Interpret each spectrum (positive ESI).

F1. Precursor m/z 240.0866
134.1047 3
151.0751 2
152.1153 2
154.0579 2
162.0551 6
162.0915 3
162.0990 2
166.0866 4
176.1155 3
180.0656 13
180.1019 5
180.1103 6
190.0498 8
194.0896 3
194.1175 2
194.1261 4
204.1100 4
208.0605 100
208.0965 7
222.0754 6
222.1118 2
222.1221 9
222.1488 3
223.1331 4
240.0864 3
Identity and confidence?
C11H14NO5+; most likely C11H13NO5 as [M+H]+. No structure assigned. Confidence 0.90. Eluted at 774 s.
Assigned peaks: 162.0551 C9H8NO2+ | 180.0656 C9H10NO3+ | 190.0498 C10H8NO3+ | 208.0605 C10H10NO4+ | 222.0754 C11H12NO4+ | 240.0864 C11H14NO5+ precursor

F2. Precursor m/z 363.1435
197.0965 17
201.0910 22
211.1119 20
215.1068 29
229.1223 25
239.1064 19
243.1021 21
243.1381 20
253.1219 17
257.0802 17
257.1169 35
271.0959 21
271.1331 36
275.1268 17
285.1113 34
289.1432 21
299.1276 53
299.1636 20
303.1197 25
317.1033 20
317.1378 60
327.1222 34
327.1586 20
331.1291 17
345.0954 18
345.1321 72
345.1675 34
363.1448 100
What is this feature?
C19H23O7+; most likely C19H22O7 as [M+H]+. No structure assigned. Confidence 0.90. Eluted at 782 s.
Assigned peaks: 197.0965 C14H13O+ | 201.0910 C13H13O2+ | 211.1119 C15H15O+ | 215.1068 C14H15O2+ | 229.1223 C15H17O2+ | 239.1064 C16H15O2+ | 243.1021 C15H15O3+ | 243.1381 C16H19O2+ | 253.1219 C17H17O2+ | 257.0802 C15H13O4+ | 257.1169 C16H17O3+ | 271.0959 C16H15O4+ | 271.1331 C17H19O3+ | 285.1113 C17H17O4+ | 289.1432 C17H21O4+ | 299.1276 C18H19O4+ | 317.1378 C18H21O5+ | 327.1222 C19H19O5+ | 363.1448 C19H23O7+ precursor

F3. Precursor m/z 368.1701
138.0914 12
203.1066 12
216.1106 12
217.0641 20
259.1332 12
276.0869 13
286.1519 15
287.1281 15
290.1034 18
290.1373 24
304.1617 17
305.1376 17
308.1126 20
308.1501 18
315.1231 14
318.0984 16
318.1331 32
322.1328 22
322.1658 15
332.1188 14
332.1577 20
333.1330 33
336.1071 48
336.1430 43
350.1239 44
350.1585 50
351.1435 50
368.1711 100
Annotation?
The ion is C18H26NO7+. Eluted at 791 s.

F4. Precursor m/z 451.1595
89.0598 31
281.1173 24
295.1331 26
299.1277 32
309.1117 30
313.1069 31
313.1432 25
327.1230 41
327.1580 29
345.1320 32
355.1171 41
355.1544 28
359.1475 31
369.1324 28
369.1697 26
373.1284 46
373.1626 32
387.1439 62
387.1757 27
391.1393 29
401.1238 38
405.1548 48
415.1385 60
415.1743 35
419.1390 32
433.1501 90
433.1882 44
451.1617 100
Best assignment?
C22H27O10+; most likely C22H26O10 as [M+H]+. No structure assigned. Confidence 0.83. Eluted at 793 s.
Assigned peaks: 89.0598 C4H9O2+ | 281.1173 C18H17O3+ | 295.1331 C19H19O3+ | 299.1277 C18H19O4+ | 309.1117 C19H17O4+ | 313.1069 C18H17O5+ | 313.1432 C19H21O4+ | 327.1230 C19H19O5+ | 355.1171 C20H19O6+ | 355.1544 C21H23O5+ | 369.1324 C21H21O6+ | 373.1284 C20H21O7+ | 387.1439 C21H23O7+ | 391.1393 C20H23O8+ | 401.1238 C21H21O8+ | 405.1548 C21H25O8+ | 415.1385 C22H23O8+ | 433.1501 C22H25O9+ | 451.1617 C22H27O10+ precursor

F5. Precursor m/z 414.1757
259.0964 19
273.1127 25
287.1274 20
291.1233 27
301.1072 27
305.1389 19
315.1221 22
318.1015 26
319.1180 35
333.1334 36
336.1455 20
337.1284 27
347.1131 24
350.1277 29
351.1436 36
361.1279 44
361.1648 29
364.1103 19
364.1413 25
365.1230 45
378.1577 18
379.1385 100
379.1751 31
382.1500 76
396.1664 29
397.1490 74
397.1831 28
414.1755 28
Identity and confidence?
Ion formula probably C19H28NO9+. A better scan would help confirm this. Confidence 0.71. Eluted at 798 s.
Assigned peaks: 273.1127 C16H17O4+ | 287.1274 C17H19O4+ | 291.1233 C16H19O5+ | 301.1072 C17H17O5+ | 305.1389 C17H21O5+ | 315.1221 C18H19O5+ | 319.1180 C17H19O6+ | 333.1334 C18H21O6+ | 337.1284 C17H21O7+ | 347.1131 C18H19O7+ | 351.1436 C18H23O7+ | 361.1279 C19H21O7+ | 365.1230 C18H21O8+ | 379.1385 C19H23O8+ | 382.1500 C18H24NO8+ | 396.1664 C19H26NO8+ | 397.1490 C19H25O9+ | 414.1755 C19H28NO9+ precursor

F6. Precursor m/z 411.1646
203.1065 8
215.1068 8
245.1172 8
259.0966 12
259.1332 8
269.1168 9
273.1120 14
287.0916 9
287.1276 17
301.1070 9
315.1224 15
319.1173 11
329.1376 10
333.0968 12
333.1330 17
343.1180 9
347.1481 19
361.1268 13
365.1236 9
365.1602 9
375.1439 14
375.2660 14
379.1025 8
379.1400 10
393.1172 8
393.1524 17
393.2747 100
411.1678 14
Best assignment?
C20H27O9+; most likely C20H26O9 as [M+H]+. No structure assigned. Eluted at 805 s.

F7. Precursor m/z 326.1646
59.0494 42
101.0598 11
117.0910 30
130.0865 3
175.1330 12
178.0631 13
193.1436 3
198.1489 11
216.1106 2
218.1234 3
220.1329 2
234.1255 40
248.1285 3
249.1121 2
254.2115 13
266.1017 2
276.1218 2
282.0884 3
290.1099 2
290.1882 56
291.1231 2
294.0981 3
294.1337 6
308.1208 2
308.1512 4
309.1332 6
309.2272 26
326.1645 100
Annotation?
Probably not a sample metabolite as such: calcium adduct ion, CaC15H28NO4+. Confidence 0.50. Eluted at 809 s.

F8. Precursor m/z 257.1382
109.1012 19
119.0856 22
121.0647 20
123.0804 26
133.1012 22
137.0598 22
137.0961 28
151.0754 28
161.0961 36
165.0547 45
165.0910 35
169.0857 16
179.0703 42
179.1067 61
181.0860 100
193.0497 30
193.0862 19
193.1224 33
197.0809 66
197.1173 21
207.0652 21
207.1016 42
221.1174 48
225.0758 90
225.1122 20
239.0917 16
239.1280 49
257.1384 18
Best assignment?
C13H21O5+; most likely C13H20O5 as [M+H]+. No structure assigned. Confidence 0.86. Eluted at 812 s.
Assigned peaks: 109.1012 C8H13+ | 119.0856 C9H11+ | 121.0647 C8H9O+ | 123.0804 C8H11O+ | 133.1012 C10H13+ | 137.0598 C8H9O2+ | 137.0961 C9H13O+ | 151.0754 C9H11O2+ | 161.0961 C11H13O+ | 165.0910 C10H13O2+ | 169.0857 C9H13O3+ | 179.0703 C10H11O3+ | 179.1067 C11H15O2+ | 181.0860 C10H13O3+ | 193.0862 C11H13O3+ | 193.1224 C12H17O2+ | 197.0809 C10H13O4+ | 197.1173 C11H17O3+ | 207.1016 C12H15O3+ | 221.1174 C13H17O3+ | 225.1122 C12H17O4+ | 239.1280 C13H19O4+ | 257.1384 C13H21O5+ precursor

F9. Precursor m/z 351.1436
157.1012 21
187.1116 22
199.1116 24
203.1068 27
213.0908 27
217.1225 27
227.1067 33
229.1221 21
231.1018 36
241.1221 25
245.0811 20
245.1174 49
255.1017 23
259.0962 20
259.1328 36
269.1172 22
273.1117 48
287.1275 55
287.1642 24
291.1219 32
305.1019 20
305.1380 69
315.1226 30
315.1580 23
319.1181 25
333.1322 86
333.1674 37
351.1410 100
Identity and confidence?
Mass differences fit H2O to 333.1322, CH2O2 to 305.1380, C2H4O2 to 291.1219, CH2O2 + H2O to 287.1275. Fragments with one fitting formula: 157.1012 C12H13+. No formula scored well. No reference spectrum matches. Eluted at 814 s.

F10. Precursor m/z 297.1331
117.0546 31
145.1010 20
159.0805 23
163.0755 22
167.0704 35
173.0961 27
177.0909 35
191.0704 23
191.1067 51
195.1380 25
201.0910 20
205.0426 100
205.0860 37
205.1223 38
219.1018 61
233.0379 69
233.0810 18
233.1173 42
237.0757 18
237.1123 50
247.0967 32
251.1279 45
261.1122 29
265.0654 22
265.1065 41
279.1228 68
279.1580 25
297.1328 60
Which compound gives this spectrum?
C15H21O6+; most likely C15H20O6 as [M+H]+. No structure assigned. Confidence 0.92. Eluted at 823 s.
Assigned peaks: 117.0546 C5H9O3+ | 145.1010 C11H13+ | 159.0805 C11H11O+ | 163.0755 C10H11O2+ | 167.0704 C9H11O3+ | 173.0961 C12H13O+ | 177.0909 C11H13O2+ | 191.0704 C11H11O3+ | 191.1067 C12H15O2+ | 195.1380 C12H19O2+ | 201.0910 C13H13O2+ | 205.0860 C12H13O3+ | 205.1223 C13H17O2+ | 219.1018 C13H15O3+ | 233.0810 C13H13O4+ | 233.1173 C14H17O3+ | 237.0757 C12H13O5+ | 237.1123 C13H17O4+ | 247.0967 C14H15O4+ | 251.1279 C14H19O4+ | 261.1122 C15H17O4+ | 265.1065 C14H17O5+ | 279.1228 C15H19O5+ | 297.1328 C15H21O6+ precursor

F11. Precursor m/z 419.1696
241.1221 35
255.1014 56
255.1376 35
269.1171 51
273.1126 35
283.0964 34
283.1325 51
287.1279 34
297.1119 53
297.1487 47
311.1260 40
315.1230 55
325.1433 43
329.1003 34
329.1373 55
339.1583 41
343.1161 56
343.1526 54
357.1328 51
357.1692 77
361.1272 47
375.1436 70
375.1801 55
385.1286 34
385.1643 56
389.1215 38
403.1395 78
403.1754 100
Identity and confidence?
Likely metal adduct ion. A better scan would help confirm this. Confidence 0.72. Eluted at 828 s.

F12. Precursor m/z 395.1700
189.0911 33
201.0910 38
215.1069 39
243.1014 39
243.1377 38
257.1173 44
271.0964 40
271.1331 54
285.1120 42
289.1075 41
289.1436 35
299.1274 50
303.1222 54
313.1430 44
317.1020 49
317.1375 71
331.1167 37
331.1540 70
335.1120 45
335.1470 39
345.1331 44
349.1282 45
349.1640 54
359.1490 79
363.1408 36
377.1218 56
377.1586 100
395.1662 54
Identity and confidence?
Mass differences fit H2O to 377.1586, 2 H2O to 359.1490, CH2O2 to 349.1640, CH2O2 + H2O to 331.1540. No formula scored well. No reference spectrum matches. Eluted at 829 s.

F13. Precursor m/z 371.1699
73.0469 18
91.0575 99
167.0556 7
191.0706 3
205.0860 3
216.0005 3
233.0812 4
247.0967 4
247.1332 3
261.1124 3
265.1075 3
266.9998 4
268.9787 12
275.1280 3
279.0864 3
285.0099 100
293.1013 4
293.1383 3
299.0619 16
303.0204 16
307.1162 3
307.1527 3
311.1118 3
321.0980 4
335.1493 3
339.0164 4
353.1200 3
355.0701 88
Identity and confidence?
Likely siloxane background ion. Confidence 0.95. Eluted at 830 s.

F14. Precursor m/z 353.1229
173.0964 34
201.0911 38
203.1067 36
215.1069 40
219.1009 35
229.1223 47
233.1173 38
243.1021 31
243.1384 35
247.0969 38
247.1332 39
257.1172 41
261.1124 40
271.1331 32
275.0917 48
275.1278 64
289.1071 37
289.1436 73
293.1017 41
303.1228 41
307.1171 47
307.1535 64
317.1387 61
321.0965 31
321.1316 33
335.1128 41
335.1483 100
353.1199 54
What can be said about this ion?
Mass differences fit H2O to 335.1128, CH2O2 to 307.1171, C2H4O2 to 293.1017, CH2O2 + H2O to 289.1071. No formula scored well. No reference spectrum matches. Eluted at 837 s.

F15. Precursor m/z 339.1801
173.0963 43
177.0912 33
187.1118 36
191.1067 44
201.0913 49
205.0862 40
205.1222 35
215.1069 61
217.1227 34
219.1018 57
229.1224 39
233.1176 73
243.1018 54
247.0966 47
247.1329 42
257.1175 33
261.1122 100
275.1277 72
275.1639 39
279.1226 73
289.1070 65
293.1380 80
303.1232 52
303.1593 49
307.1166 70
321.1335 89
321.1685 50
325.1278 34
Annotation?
C18H27O6+; most likely C18H26O6 as [M+H]+. No structure assigned. Confidence 0.85. Eluted at 837 s.
Assigned peaks: 173.0963 C12H13O+ | 177.0912 C11H13O2+ | 187.1118 C13H15O+ | 191.1067 C12H15O2+ | 205.0862 C12H13O3+ | 205.1222 C13H17O2+ | 217.1227 C14H17O2+ | 219.1018 C13H15O3+ | 229.1224 C15H17O2+ | 233.1176 C14H17O3+ | 243.1018 C15H15O3+ | 247.1329 C15H19O3+ | 257.1175 C16H17O3+ | 261.1122 C15H17O4+ | 275.1277 C16H19O4+ | 275.1639 C17H23O3+ | 279.1226 C15H19O5+ | 293.1380 C16H21O5+ | 303.1593 C18H23O4+

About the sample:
Source given for the study: environmental samples
Material: algae extract 5% in marine DOM
Extract: PPL solid-phase extraction
Method: laboratory 24
Data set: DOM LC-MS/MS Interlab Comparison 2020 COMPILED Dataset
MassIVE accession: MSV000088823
